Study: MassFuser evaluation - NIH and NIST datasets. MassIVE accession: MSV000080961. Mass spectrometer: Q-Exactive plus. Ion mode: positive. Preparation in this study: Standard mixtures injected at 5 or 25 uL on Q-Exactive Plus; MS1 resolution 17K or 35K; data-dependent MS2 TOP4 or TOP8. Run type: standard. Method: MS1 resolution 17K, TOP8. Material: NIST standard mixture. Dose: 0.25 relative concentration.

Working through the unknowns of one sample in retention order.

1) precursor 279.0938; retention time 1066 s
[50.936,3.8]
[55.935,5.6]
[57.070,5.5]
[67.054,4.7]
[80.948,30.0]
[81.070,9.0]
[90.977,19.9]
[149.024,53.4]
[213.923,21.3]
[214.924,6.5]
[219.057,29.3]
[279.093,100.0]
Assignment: Ion formula probably C18H16OP+. Some main peaks are unassigned, so the spectrum may be mixed.

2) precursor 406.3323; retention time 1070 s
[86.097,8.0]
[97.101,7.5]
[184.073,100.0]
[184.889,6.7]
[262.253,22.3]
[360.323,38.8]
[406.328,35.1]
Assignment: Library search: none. No formula scored well.

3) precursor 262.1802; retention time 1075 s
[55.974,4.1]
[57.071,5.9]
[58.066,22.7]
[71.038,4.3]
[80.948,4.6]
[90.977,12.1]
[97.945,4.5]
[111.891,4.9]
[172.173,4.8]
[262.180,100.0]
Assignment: Ion formula C16H24NO2+; adduct and structure open. A better scan would help confirm this.

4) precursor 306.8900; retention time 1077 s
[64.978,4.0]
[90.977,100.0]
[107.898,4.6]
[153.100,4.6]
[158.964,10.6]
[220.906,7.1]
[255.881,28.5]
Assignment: Likely inorganic or metal-containing ion.

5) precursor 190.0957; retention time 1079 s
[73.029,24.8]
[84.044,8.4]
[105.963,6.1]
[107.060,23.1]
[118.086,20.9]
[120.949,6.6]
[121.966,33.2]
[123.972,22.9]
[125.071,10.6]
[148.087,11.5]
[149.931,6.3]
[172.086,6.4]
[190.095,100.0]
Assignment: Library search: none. No formula scored well. Neutral losses: H2O to 172.086.

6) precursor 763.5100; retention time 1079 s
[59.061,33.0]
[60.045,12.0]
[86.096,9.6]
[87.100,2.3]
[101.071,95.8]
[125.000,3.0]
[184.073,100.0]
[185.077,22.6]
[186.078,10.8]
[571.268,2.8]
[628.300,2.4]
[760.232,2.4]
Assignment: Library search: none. No formula scored well.

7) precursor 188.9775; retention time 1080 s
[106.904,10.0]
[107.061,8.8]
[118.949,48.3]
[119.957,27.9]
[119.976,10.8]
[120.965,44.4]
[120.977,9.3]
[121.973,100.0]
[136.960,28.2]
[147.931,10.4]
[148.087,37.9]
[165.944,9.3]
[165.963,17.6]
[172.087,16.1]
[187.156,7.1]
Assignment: Likely inorganic or metal-containing ion.

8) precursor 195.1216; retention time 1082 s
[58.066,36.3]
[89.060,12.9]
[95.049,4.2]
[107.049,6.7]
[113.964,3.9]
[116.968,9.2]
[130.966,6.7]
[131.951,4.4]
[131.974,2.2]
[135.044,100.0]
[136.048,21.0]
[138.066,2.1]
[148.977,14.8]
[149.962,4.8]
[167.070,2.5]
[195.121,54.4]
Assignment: [M]+ of C11H16NO2; best candidate, uncertain: (4-carboxyphenyl)methyl-trimethylazanium, C[N+](C)(C)Cc1ccc(C(=O)O)cc1. What was isolated is the M+1 isotope of that ion.
